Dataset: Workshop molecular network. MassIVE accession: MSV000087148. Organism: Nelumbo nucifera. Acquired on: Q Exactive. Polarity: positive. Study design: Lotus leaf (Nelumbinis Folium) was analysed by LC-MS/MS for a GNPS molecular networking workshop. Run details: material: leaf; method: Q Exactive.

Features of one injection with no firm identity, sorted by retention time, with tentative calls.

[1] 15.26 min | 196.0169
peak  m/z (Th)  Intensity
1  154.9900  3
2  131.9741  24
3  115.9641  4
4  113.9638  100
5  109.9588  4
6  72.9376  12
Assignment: Reads as inorganic or metal-containing ion. Confidence 0.80.

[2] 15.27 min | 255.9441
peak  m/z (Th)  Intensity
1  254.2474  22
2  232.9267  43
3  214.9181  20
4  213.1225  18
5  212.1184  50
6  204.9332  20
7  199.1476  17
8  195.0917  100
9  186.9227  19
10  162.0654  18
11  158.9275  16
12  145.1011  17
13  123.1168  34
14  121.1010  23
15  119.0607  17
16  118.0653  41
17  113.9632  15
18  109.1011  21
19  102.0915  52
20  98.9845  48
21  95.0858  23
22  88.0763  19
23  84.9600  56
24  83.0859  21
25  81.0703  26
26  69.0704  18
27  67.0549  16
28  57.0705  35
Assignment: No confident formula. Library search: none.

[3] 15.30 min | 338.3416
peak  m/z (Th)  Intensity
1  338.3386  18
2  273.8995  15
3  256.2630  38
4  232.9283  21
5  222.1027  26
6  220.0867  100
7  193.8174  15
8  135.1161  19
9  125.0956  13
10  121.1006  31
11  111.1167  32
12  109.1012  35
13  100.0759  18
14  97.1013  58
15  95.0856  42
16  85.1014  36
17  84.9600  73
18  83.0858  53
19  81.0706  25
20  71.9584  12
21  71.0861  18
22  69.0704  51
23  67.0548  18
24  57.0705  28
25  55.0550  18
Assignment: The ion is C22H44NO+. Class: Fatty Acyls. Confidence 1.00.

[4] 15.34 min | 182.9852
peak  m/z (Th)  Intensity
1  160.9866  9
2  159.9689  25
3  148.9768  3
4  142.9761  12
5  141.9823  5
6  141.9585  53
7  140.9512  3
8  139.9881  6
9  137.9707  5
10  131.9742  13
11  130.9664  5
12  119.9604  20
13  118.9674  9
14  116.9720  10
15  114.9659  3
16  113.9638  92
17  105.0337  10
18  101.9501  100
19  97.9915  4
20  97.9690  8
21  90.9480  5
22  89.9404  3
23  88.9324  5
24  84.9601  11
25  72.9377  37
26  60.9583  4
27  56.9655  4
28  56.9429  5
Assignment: Reads as inorganic or metal-containing ion. Confidence 0.65.

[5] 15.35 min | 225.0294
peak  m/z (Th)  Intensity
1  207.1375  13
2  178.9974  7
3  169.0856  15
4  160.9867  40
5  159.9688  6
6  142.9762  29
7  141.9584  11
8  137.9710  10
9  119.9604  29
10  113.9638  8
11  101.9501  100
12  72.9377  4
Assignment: Reads as inorganic or metal-containing ion. Confidence 0.80.

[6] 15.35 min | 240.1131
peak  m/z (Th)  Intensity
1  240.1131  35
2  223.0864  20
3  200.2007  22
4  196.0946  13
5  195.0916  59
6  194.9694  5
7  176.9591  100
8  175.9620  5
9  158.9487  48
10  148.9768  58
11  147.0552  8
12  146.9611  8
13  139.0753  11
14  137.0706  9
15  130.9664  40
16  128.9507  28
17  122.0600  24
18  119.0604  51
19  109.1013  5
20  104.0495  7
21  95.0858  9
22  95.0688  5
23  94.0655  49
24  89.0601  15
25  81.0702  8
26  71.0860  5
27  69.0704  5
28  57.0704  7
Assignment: Losses from the precursor: NH3 to 223.0864, CH3NO to 195.0916. Tentative composition C14H14N3O+. This scan alone may not settle the call. Some main peaks are unassigned, so the spectrum may be mixed.

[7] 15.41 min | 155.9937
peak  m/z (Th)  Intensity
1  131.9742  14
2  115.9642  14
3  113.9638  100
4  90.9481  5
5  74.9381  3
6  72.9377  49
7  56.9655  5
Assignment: Reads as inorganic or metal-containing ion. Confidence 0.80.

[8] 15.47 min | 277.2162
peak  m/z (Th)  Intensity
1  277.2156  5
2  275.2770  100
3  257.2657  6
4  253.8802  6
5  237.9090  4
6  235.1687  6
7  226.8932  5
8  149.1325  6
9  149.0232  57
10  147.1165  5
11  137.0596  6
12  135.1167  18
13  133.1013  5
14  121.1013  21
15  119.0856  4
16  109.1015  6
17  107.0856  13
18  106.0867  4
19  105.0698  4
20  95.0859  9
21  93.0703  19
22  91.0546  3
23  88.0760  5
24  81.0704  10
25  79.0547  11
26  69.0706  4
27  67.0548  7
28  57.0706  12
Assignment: The ion is C18H29O2+. Some main peaks are unassigned, so the spectrum may be mixed.

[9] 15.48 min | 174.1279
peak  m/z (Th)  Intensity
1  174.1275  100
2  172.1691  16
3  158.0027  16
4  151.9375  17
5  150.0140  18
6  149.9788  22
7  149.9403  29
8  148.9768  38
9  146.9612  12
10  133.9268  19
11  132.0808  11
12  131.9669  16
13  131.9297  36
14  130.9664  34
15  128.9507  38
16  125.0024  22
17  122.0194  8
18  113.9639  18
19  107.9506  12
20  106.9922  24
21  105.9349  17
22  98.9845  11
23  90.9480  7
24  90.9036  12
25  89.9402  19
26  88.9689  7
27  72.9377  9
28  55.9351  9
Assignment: Losses from the precursor: C3H6 to 132.0808. Tentative composition C12H16N+. This spectrum alone may not be enough to confirm it. Some main peaks are unassigned, so the spectrum may be mixed.

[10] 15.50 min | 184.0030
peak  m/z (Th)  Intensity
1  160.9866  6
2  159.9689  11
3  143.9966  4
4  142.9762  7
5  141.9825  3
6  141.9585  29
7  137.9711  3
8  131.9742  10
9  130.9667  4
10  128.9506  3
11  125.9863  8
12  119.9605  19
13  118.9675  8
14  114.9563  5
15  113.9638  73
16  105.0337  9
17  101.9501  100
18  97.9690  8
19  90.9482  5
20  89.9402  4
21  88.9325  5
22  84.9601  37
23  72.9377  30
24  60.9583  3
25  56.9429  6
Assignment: Reads as inorganic or metal-containing ion. Confidence 0.80.

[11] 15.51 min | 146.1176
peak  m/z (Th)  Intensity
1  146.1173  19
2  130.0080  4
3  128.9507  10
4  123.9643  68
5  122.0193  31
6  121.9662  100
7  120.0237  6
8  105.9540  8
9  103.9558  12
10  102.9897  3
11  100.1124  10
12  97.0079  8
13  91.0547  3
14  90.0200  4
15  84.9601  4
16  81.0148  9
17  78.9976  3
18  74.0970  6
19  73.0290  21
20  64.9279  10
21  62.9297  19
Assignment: Losses from the precursor: CH2O2 to 100.1124. Tentative composition C7H16NO2+. Some main peaks are unassigned, so the spectrum may be mixed.

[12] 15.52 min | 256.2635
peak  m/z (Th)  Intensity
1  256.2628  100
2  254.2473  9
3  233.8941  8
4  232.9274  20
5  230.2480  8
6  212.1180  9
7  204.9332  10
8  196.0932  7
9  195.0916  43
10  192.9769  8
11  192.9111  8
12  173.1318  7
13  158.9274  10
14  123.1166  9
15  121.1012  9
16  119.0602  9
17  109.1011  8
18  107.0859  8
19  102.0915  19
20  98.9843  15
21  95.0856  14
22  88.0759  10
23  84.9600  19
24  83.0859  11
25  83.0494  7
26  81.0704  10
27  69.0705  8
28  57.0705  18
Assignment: Tentative composition C16H34NO+.

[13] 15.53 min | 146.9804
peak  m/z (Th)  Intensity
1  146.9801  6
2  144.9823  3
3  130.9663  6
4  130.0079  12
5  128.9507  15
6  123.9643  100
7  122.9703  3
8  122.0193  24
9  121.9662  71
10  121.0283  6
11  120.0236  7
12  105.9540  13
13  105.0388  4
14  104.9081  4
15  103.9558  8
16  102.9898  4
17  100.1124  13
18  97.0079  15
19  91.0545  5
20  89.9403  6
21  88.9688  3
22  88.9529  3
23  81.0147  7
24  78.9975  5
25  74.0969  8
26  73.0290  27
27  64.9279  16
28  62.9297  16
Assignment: No confident formula. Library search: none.

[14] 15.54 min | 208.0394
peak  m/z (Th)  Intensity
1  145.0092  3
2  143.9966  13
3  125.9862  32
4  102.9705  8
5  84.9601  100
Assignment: Likely calcium adduct ion: CaC7H10N3O2+. Confidence 0.80.

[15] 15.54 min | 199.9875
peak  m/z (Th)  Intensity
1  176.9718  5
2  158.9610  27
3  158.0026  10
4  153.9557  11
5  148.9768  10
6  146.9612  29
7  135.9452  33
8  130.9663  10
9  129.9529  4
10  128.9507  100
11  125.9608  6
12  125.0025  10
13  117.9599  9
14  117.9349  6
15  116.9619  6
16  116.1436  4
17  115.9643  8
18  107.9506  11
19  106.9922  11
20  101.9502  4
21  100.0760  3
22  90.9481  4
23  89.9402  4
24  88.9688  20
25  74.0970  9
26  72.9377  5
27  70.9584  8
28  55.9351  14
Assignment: Reads as inorganic or metal-containing ion. Confidence 0.80.

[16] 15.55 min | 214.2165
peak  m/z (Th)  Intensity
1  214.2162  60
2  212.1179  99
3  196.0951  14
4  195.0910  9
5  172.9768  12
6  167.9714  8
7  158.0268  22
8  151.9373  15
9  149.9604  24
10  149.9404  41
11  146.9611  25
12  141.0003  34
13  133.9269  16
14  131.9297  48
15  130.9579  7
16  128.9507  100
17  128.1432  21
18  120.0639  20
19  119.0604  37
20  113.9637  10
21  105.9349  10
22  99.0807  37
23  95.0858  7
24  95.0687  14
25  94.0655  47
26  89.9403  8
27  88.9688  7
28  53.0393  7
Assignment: Tentative composition C13H28NO+. Some main peaks are unassigned, so the spectrum may be mixed.

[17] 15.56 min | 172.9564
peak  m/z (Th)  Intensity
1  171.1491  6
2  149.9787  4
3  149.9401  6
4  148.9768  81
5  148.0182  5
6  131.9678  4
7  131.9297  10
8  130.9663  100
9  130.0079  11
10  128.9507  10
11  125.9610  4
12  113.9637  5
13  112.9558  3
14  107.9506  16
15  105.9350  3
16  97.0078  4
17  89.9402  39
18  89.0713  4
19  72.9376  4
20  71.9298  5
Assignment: Reads as inorganic or metal-containing ion. Confidence 0.80.

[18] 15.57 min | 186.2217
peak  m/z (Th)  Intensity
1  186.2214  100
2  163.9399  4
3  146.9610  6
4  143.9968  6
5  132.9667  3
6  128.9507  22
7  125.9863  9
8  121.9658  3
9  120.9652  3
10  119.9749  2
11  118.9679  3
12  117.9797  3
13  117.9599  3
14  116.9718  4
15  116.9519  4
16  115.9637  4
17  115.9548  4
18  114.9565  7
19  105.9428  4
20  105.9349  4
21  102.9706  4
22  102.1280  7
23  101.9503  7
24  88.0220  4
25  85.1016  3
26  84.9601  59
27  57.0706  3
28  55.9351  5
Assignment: Reads as inorganic or metal-containing ion. Confidence 0.80.

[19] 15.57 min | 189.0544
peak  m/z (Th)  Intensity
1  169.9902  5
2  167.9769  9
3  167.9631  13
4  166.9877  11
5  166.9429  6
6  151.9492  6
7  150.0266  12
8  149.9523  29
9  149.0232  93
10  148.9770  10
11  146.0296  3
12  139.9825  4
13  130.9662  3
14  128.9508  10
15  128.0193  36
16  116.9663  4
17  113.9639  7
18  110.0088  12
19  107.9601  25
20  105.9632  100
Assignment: Ion C11H9O3+, likely [M+H]+ of C11H8O3; structure open. Some main peaks are unassigned, so the spectrum may be mixed.
